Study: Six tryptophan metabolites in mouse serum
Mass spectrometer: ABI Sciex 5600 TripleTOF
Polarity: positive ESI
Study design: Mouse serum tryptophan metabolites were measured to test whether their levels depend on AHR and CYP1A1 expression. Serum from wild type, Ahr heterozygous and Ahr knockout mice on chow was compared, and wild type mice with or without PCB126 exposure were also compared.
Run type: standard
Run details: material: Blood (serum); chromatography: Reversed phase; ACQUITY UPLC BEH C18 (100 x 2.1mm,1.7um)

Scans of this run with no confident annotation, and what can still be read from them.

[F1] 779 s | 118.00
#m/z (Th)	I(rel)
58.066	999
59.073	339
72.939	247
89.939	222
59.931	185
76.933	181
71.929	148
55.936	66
Likely inorganic or metal-containing ion. A better scan would help confirm this.

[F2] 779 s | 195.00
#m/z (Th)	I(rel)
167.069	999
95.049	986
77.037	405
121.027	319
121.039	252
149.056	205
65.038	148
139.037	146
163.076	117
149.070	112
No confident formula. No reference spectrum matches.

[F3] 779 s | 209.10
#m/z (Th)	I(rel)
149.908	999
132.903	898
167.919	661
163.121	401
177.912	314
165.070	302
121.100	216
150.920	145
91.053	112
Likely inorganic or metal-containing ion.

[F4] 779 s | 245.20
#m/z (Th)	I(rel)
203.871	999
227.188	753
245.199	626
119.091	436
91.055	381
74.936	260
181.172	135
Likely inorganic or metal-containing ion. A better scan would help confirm this.

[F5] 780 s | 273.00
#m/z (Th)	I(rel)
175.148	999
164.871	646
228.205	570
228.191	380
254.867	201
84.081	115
Likely inorganic or metal-containing ion. A better scan would help confirm this.

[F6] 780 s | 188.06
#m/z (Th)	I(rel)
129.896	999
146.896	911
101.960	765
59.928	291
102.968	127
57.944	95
Likely inorganic or metal-containing ion.

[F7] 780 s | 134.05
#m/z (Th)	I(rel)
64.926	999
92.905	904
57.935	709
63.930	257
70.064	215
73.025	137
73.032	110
Likely inorganic or metal-containing ion.

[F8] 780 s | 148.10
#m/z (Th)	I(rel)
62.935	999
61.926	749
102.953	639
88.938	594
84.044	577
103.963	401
Likely inorganic or metal-containing ion.

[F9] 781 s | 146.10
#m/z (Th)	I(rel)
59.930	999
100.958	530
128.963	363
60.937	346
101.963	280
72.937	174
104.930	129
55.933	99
Likely inorganic or metal-containing ion.

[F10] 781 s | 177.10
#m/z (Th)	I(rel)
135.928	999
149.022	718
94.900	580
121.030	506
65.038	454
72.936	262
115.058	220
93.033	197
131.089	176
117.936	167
No confident formula. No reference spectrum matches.

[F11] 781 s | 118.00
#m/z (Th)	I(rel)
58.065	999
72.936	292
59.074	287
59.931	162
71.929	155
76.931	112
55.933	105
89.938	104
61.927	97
Likely inorganic or metal-containing ion. A better scan would help confirm this.

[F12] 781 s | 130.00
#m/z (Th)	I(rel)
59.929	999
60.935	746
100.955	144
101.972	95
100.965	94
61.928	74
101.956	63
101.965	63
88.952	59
Likely inorganic or metal-containing ion.

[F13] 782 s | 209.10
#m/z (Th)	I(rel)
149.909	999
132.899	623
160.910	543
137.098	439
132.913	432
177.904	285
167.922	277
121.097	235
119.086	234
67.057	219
Likely inorganic or metal-containing ion. A better scan would help confirm this.

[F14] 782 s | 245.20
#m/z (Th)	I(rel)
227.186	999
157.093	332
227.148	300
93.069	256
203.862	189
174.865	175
Likely inorganic or metal-containing ion. A better scan would help confirm this.

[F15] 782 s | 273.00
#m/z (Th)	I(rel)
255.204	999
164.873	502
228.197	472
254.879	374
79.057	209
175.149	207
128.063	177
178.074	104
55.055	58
Likely inorganic or metal-containing ion. A better scan would help confirm this.
